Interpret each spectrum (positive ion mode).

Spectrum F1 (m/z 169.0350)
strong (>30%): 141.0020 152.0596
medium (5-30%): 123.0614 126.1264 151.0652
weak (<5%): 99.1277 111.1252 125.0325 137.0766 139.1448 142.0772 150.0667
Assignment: The ion is C5H5N4O3+. This scan alone may not settle the call. Some main peaks are unassigned, so the spectrum may be mixed. Observed at 221 s.

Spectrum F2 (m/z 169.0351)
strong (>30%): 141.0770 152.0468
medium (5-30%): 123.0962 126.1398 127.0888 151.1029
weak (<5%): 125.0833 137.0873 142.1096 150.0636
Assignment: The ion is C5H5N4O3+. This scan alone may not settle the call. Some main peaks are unassigned, so the spectrum may be mixed. Observed at 222 s.

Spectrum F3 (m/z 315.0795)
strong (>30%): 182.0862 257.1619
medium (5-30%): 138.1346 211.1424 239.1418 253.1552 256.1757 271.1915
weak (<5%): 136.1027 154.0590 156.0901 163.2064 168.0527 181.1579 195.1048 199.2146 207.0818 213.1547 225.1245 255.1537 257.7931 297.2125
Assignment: Best ion formula, uncertain: C10H16N2NaO8+. This scan alone may not settle the call. Some main peaks are unassigned, so the spectrum may be mixed. Observed at 223 s.

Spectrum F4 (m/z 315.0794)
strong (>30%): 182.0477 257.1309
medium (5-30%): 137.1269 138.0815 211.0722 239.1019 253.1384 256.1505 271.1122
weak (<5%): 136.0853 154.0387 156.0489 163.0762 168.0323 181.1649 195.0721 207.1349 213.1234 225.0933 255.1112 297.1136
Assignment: Best ion formula, uncertain: C10H16N2NaO8+. This scan alone may not settle the call. Some main peaks are unassigned, so the spectrum may be mixed. Observed at 224 s.

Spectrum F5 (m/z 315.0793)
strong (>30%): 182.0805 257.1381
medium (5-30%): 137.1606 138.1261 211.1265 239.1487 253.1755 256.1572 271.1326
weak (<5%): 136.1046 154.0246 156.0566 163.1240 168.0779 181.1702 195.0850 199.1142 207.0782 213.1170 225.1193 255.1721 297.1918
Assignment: The ion is C10H16N2NaO8+. This scan alone may not settle the call. Some main peaks are unassigned, so the spectrum may be mixed. Observed at 225 s.

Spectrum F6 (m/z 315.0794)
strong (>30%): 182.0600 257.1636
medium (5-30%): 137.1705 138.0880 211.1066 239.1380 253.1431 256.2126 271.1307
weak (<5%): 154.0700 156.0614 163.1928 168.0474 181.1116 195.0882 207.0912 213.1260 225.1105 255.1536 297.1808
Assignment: The ion is C10H16N2NaO8+. This scan alone may not settle the call. Some main peaks are unassigned, so the spectrum may be mixed. Observed at 226 s.

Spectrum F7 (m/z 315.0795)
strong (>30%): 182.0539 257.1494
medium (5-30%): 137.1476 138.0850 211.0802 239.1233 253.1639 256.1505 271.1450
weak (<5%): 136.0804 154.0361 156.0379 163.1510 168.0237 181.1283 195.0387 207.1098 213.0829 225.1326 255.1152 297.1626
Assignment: The ion is C10H16N2NaO8+. This scan alone may not settle the call. Some main peaks are unassigned, so the spectrum may be mixed. Observed at 227 s.

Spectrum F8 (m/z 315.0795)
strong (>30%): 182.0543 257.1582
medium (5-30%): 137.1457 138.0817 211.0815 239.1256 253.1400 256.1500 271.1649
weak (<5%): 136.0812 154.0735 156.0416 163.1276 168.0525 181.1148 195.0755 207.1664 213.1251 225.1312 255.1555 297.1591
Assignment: The ion is C10H16N2NaO8+. This scan alone may not settle the call. Some main peaks are unassigned, so the spectrum may be mixed. Observed at 228 s.

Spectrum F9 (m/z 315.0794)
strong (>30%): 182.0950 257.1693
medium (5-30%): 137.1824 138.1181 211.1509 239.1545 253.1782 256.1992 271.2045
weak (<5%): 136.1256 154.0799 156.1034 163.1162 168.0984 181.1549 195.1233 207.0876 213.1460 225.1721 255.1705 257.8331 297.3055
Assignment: Best ion formula, uncertain: C10H16N2NaO8+. This scan alone may not settle the call. Some main peaks are unassigned, so the spectrum may be mixed. Observed at 229 s.

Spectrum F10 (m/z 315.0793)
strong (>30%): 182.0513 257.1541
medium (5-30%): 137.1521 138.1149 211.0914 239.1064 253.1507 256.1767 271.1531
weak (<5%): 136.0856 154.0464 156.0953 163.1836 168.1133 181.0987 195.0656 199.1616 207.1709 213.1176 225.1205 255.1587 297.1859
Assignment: The ion is C10H16N2NaO8+. This scan alone may not settle the call. Some main peaks are unassigned, so the spectrum may be mixed. Observed at 230 s.

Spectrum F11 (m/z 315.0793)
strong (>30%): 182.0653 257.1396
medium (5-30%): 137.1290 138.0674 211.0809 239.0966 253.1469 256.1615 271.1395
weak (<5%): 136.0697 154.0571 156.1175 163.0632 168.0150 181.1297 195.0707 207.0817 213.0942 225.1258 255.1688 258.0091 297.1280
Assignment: Best ion formula, uncertain: C10H16N2NaO8+. This scan alone may not settle the call. Some main peaks are unassigned, so the spectrum may be mixed. Observed at 231 s.

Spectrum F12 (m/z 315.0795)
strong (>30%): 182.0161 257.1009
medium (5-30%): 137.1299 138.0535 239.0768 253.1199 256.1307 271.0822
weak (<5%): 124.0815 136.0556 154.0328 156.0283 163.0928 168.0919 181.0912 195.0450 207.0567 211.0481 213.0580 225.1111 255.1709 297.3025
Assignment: Best ion formula, uncertain: C10H16N2NaO8+. This scan alone may not settle the call. Some main peaks are unassigned, so the spectrum may be mixed. Observed at 232 s.

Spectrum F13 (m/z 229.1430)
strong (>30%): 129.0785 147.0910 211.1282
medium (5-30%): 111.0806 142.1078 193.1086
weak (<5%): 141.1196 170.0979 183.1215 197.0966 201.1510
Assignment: Best ion formula, uncertain: C12H21O4+. This scan alone may not settle the call. Some main peaks are unassigned, so the spectrum may be mixed. Observed at 271 s.

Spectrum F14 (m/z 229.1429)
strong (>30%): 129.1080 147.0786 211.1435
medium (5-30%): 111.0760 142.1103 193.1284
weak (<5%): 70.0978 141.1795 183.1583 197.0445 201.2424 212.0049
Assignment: Best ion formula, uncertain: C12H21O4+. This scan alone may not settle the call. Some main peaks are unassigned, so the spectrum may be mixed. Observed at 272 s.

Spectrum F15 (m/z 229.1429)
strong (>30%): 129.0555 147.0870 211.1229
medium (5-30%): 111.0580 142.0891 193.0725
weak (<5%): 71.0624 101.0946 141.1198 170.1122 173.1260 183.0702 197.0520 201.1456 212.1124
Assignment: Best ion formula, uncertain: C12H21O4+. This scan alone may not settle the call. Some main peaks are unassigned, so the spectrum may be mixed. Observed at 273 s.

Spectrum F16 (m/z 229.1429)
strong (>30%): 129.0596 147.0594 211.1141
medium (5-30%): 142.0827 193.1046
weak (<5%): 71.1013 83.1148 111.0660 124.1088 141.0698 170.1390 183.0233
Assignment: Best ion formula, uncertain: C12H21O4+. This scan alone may not settle the call. Some main peaks are unassigned, so the spectrum may be mixed. Observed at 274 s.

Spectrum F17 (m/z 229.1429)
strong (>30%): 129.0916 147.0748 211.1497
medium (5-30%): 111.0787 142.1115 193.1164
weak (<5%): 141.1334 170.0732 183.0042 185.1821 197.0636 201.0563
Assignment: Best ion formula, uncertain: C12H21O4+. This scan alone may not settle the call. Some main peaks are unassigned, so the spectrum may be mixed. Observed at 275 s.

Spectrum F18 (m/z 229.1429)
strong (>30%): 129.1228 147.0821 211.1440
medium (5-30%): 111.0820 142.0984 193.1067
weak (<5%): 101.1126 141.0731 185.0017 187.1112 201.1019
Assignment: Best ion formula, uncertain: C12H21O4+. This scan alone may not settle the call. Some main peaks are unassigned, so the spectrum may be mixed. Observed at 276 s.

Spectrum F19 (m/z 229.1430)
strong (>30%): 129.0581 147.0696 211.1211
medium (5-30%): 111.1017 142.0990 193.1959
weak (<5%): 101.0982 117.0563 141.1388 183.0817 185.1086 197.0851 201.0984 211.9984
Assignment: The ion is C12H21O4+. This scan alone may not settle the call. Some main peaks are unassigned, so the spectrum may be mixed. Observed at 277 s.

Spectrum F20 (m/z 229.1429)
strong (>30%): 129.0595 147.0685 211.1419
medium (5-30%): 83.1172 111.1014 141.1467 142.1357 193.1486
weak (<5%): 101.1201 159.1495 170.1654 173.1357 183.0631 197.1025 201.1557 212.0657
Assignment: Best ion formula, uncertain: C12H21O4+. This scan alone may not settle the call. Some main peaks are unassigned, so the spectrum may be mixed. Observed at 279 s.

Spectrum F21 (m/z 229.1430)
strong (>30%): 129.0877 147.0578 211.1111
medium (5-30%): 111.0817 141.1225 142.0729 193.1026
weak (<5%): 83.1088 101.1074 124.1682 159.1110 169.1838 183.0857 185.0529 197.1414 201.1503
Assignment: Best ion formula, uncertain: C12H21O4+. This scan alone may not settle the call. Some main peaks are unassigned, so the spectrum may be mixed. Observed at 280 s.

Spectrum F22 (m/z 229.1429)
strong (>30%): 129.0678 147.0694 211.1327 [C12H19O3+ (H2O lost)]
medium (5-30%): 111.0504 142.1036 193.1078
weak (<5%): 70.0638 71.0789 101.1256 117.1568 141.1104 170.1004 183.1365 185.1771 201.1173
Assignment: C12H21O4+; most likely C12H20O4 as [M+H]+. No structure assigned. Confidence 0.71. Observed at 281 s.

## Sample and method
Species: Homo sapiens
Acquired on: LTQ Orbitrap Velos (Thermo Scientific)
Material: maternal plasma
Data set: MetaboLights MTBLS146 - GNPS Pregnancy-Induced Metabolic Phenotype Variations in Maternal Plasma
